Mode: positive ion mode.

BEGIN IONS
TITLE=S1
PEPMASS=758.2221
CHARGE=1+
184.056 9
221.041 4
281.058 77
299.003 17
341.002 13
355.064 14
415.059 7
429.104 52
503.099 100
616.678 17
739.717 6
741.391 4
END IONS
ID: Likely siloxane background ion. A better scan would help confirm this. tR 22.8 min.

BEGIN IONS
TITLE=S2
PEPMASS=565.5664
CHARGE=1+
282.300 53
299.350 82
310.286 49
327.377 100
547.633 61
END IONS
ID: The ion is C36H73N2O2+. A better scan would help confirm this. Much of the strong signal is not assigned to this ion. tR 22.8 min.

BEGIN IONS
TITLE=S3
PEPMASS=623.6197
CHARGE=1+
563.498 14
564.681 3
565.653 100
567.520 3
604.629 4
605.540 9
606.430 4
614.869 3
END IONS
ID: Likely inorganic or metal-containing ion. tR 22.8 min.

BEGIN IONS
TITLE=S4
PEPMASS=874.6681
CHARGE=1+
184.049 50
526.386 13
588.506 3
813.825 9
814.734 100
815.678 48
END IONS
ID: Ion formula probably C52H93NO7P+. A better scan would help confirm this. tR 22.9 min.

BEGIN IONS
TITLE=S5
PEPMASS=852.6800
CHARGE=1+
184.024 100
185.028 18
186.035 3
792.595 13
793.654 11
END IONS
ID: Ion formula probably C50H95NO7P+. A better scan would help confirm this. tR 22.9 min.

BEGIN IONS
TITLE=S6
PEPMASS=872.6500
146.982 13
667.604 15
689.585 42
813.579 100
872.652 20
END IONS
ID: Likely formula C50H92NO7P ([M+Na]+, ion C50H92NNaO7P+). Class: Glycerophospholipids. tR 22.9 min.
Assigned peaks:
- 872.652 = C50H92NNaO7P+ (precursor)
- 813.579 = C47H83NaO7P+ (loss of C3H9N)
- 667.604 = C45H79O3+
- 146.982 = C2H5NaO4P+

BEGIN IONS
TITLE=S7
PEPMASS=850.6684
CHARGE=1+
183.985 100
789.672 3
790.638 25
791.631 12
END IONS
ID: Ion formula probably C50H93NO7P+. Much of the strong signal is not assigned to this ion. tR 23.0 min.

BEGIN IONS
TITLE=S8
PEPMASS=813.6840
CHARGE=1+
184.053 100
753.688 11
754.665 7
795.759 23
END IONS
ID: Ion formula probably C47H94N2O6P+. tR 23.1 min.

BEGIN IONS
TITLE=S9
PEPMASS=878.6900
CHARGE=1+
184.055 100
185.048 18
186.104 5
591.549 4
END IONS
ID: Ion formula probably C52H95NO7P+. The selected precursor is its M+2 isotope peak. tR 23.1 min.

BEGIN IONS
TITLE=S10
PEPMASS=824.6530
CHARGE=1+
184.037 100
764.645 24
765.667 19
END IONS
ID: Likely formula C48H90NO7P ([M+H]+, ion C48H91NO7P+). A better scan would help confirm this. tR 23.1 min.
Assigned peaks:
- 764.645 = C47H89O5P+•
- 184.037 = C4H11NO5P+

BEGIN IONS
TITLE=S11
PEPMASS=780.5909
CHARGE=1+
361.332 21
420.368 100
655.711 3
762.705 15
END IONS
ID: Ion formula probably C45H83NO7P+. A better scan would help confirm this. tR 23.1 min.

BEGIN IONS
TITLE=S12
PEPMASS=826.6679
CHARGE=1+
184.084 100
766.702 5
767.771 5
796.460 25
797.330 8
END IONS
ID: Ion formula probably C48H93NO7P+. A better scan would help confirm this. Much of the strong signal is not assigned to this ion. tR 23.1 min.

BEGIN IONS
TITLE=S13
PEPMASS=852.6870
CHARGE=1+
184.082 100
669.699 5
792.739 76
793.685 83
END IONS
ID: Ion formula probably C50H95NO7P+. A better scan would help confirm this. tR 23.3 min.

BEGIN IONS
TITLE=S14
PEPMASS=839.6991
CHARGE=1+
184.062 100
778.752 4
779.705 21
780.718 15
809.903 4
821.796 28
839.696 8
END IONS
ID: Likely the lipid SM 44:3;O2 (C49H95N2O6P, [M+H]+). A better scan would help confirm this. tR 23.3 min.
Assigned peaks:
- 839.696 = C49H96N2O6P+ (precursor)
- 184.062 = C11H8N2O+•

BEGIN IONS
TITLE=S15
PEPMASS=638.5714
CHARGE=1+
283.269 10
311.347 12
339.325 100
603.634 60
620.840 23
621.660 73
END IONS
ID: Ion formula probably C39H76NO5+. Much of the strong signal is not assigned to this ion. tR 23.4 min.

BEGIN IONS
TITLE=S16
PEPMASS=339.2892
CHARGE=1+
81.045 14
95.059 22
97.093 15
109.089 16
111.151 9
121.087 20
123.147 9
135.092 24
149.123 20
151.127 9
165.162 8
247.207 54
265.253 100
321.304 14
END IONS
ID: Low-mass fragments fit 135.092 C8H11N2+, 81.045 C4H5N2+. No formula scored well. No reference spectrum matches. tR 23.4 min.

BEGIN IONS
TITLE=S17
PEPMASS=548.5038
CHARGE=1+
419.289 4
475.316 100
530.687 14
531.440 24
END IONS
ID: The ion is C35H66NO3+. A better scan would help confirm this. Much of the strong signal is not assigned to this ion. tR 23.5 min.

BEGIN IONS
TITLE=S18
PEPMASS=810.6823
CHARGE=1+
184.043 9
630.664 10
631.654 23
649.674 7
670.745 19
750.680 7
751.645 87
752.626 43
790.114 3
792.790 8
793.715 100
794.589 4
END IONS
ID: Ion formula probably C48H92NO8+. A better scan would help confirm this. Much of the strong signal is not assigned to this ion. tR 23.5 min.

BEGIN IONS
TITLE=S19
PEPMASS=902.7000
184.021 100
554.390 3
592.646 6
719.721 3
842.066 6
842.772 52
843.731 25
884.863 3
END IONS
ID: Ion formula probably C54H97NO7P+. A better scan would help confirm this. Much of the strong signal is not assigned to this ion. tR 23.6 min.

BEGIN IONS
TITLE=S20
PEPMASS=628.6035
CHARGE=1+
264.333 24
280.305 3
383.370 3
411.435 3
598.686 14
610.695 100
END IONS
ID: Likely inorganic or metal-containing ion. tR 23.7 min.

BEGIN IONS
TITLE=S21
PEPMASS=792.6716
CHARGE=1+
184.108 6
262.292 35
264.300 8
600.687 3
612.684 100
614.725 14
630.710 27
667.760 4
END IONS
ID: The ion is C48H90NO7+. A better scan would help confirm this. Much of the strong signal is not assigned to this ion. tR 23.7 min.

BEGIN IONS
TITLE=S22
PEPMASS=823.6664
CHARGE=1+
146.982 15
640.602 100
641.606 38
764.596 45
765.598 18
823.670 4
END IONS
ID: Likely formula C46H93N2O6P ([M+Na]+, ion C46H93N2NaO6P+). Class: Sphingolipids. tR 23.7 min.
Assigned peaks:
- 823.670 = C46H93N2NaO6P+ (precursor)
- 764.596 = C43H84NNaO6P+ (loss of C3H9N)
- 146.982 = C2H5NaO4P+

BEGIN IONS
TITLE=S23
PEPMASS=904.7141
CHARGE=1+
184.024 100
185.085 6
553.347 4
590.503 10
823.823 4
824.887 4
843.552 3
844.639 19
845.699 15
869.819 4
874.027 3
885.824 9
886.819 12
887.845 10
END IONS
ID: Ion formula probably C54H99NO7P+. A better scan would help confirm this. tR 23.8 min.

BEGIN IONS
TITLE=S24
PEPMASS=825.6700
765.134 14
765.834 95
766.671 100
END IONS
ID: Ion formula probably C46H93N2NaO6P+. The selected precursor is its M+2 isotope peak. tR 23.8 min.

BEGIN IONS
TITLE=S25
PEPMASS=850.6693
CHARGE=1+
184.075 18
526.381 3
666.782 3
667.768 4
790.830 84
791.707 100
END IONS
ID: Ion formula probably C50H93NO7P+. A better scan would help confirm this. tR 23.8 min.

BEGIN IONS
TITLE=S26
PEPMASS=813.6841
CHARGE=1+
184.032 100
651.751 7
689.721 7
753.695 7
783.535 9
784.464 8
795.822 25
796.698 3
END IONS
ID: Ion formula probably C47H94N2O6P+. A better scan would help confirm this. tR 23.9 min.

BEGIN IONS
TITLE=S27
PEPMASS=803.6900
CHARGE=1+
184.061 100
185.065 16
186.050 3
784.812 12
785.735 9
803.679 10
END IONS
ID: Ion formula probably C46H94N2O6P+. The selected precursor is its M+2 isotope peak. tR 23.9 min.

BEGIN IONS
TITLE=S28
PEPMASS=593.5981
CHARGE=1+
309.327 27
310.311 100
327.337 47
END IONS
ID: [M+H]+ of C38H76N2O2; probably CCCCCCCCCCCCCCCCCC(=O)NCCNC(=O)CCCCCCCCCCCCCCCCC or a near isomer. tR 23.9 min.
Assigned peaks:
- 327.337 = C20H43N2O+
- 310.311 = C20H40NO+
- 309.327 = C20H41N2+
Candidates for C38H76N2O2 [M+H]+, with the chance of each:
- CCCCCCCCCCCCCCCCCC(=O)NCCNC(=O)CCCCCCCCCCCCCCCCC 75%
- other 25%

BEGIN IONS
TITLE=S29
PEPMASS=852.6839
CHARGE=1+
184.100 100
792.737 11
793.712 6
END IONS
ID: Ion formula probably C50H95NO7P+. A better scan would help confirm this. tR 23.9 min.

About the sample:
Organism or sample type: Homo sapiens
Acquired on: LTQ Velos ETD
Material: blood plasma
Method: LC-MS/MS lipidomics, positive mode
Data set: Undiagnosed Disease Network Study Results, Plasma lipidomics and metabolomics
